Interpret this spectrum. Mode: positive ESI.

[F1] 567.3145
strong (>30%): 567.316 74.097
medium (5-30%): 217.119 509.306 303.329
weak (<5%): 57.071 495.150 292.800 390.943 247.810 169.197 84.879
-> Best ion formula, uncertain: C28H48NaO10+. Another ion of the same compound would help confirm this. tR 8.2 min.

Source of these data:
Source given for the study: environmental samples
Mass spectrometer: Q Exactive HF
Preparation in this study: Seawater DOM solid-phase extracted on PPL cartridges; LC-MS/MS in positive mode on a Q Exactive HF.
Setting: incubation experiment E2
Extract: PPL solid-phase extraction
Method: LC-MS/MS positive mode, Q Exactive HF
Material: seawater dissolved organic matter
Study: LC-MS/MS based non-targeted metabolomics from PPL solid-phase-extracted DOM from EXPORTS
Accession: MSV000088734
